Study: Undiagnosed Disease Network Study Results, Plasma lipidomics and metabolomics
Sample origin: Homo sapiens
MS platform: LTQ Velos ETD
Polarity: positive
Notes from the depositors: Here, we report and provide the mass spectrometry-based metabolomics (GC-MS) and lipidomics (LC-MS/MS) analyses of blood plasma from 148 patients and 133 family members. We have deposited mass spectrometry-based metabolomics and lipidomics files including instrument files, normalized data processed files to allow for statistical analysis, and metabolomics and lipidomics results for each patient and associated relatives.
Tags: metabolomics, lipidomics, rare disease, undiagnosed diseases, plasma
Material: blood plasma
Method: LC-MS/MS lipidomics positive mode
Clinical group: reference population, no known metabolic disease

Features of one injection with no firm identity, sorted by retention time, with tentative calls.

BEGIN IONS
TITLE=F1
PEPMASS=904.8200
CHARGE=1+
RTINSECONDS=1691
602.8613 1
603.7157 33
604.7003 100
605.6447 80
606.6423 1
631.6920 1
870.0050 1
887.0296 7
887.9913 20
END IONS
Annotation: Best ion formula, uncertain: C57H108NO6+. What was isolated is the M+2 isotope of that ion.

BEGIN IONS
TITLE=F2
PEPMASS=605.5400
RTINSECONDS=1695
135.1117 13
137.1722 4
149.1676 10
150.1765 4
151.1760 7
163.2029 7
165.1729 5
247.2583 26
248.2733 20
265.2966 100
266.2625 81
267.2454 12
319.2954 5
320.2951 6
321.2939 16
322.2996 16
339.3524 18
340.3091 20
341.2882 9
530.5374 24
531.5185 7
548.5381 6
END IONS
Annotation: Best ion formula, uncertain: C39H71O4+. What was isolated is the M+2 isotope of that ion.

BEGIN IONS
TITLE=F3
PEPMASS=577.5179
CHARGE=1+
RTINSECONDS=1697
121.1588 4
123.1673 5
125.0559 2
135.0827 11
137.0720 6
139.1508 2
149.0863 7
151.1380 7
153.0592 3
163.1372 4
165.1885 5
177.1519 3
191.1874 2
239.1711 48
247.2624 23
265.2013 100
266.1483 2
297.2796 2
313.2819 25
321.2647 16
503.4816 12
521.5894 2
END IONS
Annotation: The ion is C37H69O4+. This scan alone may not settle the call. Much of the strong signal is not assigned to this ion.

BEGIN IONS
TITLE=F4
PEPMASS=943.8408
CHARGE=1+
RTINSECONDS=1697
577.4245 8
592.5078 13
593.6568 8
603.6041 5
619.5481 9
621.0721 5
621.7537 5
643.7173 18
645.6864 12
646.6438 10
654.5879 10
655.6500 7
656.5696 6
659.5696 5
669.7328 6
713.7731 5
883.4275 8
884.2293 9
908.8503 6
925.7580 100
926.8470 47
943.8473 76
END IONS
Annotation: Best ion formula, uncertain: C59H111N2O6+. This ion alone may not settle the call.

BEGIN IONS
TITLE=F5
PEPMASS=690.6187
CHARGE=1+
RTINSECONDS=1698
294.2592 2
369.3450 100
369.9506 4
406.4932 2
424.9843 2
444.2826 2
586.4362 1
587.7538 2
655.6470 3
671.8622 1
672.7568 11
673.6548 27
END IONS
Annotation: Best ion formula, uncertain: C47H80NO2+. Much of the strong signal is not assigned to this ion.

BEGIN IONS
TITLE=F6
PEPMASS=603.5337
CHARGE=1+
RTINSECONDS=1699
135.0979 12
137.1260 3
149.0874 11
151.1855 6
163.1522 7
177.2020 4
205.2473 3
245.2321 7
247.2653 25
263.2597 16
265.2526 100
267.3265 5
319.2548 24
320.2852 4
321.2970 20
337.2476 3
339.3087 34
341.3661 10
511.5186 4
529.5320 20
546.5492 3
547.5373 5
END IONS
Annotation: Best ion formula, uncertain: C39H71O4+.

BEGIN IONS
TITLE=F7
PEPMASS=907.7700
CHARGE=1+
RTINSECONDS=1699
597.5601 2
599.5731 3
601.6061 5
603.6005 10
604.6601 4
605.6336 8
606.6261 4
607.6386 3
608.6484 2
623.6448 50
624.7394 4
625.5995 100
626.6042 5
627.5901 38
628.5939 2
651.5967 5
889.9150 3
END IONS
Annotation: The ion is C57H104NaO6+. This scan alone may not settle the call.

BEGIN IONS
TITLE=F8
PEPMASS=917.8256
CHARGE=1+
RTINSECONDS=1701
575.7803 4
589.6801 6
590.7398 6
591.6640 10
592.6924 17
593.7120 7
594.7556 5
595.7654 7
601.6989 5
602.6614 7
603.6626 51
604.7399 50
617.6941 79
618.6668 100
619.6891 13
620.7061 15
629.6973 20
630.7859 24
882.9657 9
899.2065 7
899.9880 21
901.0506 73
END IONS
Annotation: Best ion formula, uncertain: C57H109N2O6+. This ion alone may not settle the call.

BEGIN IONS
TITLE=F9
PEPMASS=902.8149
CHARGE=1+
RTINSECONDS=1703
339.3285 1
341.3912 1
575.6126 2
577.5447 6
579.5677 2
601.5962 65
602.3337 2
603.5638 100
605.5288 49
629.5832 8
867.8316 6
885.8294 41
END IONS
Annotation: The ion is C57H108NO6+. This scan alone may not settle the call.

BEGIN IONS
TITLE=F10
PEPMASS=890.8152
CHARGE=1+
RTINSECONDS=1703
577.5543 3
589.6562 2
591.5726 100 C39H75O3+
592.2814 2
593.5219 3
603.5732 47 C40H75O3+
617.5778 4
873.8369 11
END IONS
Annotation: Best ion formula, uncertain: C56H108NO6+.

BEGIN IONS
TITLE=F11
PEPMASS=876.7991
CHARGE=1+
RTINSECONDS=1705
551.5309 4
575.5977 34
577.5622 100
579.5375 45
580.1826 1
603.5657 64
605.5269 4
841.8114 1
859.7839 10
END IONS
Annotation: The ion is C55H106NO6+. This scan alone may not settle the call.

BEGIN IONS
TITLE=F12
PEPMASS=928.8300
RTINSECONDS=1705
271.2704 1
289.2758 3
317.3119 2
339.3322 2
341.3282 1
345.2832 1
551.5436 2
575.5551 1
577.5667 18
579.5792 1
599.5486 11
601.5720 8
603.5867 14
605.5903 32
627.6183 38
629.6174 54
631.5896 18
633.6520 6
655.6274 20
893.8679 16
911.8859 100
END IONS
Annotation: The ion is C59H110NO6+.

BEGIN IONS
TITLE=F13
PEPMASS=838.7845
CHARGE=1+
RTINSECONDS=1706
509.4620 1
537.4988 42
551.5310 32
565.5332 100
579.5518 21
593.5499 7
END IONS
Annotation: The ion is C52H104NO6+.

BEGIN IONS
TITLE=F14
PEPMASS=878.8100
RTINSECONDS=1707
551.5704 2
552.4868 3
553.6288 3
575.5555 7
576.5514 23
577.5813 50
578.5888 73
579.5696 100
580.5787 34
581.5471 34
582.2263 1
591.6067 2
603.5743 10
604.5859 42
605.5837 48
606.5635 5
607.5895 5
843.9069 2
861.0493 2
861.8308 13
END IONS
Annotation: Best ion formula, uncertain: C55H106NO6+. What was isolated is the M+2 isotope of that ion. (p = 0.80)

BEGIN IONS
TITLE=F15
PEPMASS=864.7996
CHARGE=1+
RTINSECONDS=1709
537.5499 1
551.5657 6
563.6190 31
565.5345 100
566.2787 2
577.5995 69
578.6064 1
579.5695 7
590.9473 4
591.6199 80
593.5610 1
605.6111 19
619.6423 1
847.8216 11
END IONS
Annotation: The ion is C54H106NO6+. This scan alone may not settle the call.

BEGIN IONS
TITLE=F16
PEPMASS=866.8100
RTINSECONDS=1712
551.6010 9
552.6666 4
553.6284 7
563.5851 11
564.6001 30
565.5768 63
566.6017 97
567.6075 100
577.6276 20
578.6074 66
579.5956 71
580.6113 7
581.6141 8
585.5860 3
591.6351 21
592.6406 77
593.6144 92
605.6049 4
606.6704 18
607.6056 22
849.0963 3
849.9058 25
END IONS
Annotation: Best ion formula, uncertain: C54H106NO6+. What was isolated is the M+2 isotope of that ion. (p = 0.59)

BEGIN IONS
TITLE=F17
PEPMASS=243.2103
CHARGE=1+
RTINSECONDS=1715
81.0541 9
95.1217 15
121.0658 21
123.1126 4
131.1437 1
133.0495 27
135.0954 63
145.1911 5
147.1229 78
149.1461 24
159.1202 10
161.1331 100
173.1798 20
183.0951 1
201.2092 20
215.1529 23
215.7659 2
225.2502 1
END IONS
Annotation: The ion is C18H27+. This scan alone may not settle the call. Much of the strong signal is not assigned to this ion.

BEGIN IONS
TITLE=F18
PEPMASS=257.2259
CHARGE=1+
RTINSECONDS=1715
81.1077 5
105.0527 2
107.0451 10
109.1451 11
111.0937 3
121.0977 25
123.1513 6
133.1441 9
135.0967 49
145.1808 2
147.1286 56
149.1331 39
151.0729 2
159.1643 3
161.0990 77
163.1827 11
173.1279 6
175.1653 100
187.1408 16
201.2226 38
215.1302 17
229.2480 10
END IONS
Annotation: The ion is C19H29+. This scan alone may not settle the call. Much of the strong signal is not assigned to this ion.

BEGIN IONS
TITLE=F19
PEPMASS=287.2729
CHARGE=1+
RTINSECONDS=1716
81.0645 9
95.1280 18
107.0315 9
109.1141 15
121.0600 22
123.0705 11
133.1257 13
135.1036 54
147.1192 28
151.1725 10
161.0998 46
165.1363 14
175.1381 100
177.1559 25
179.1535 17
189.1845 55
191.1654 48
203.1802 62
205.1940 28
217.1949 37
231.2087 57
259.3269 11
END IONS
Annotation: The ion is C21H35+. This scan alone may not settle the call. Much of the strong signal is not assigned to this ion.

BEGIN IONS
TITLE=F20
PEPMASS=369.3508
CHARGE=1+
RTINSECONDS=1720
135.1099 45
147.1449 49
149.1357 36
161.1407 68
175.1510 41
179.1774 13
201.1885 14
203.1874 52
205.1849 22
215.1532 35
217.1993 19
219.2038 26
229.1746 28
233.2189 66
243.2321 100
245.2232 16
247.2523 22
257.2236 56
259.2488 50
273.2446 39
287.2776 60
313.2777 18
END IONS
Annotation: Best ion formula, uncertain: C27H45+. This scan alone may not settle the call. Much of the strong signal is not assigned to this ion.

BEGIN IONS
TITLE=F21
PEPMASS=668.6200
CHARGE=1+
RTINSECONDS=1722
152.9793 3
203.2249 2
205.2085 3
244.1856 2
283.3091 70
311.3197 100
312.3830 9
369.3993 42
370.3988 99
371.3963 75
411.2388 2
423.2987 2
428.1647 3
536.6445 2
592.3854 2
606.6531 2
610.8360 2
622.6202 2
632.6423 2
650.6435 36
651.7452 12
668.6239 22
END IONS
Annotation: Best ion formula, uncertain: C41H82NO5+. This scan alone may not settle the call.

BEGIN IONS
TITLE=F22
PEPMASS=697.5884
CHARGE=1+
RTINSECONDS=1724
95.0852 1
109.1009 3
111.1163 1
121.1013 1
123.1171 1
135.1171 3
147.1169 5 C11H15+
149.1323 3
161.1325 6 C12H17+
175.1480 2
189.1637 1
201.1638 1
203.1785 1
215.1797 1
243.2107 2
257.2266 1
311.2946 11 C20H39O2+
312.2977 4
329.2453 100 C20H34NaO2+
369.3519 13 C27H45+
697.5895 81 precursor
END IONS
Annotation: Likely formula C47H78O2 ([M+Na]+, ion C47H78NaO2+). Likely class: Steroids and steroid derivatives. (p = 0.95)
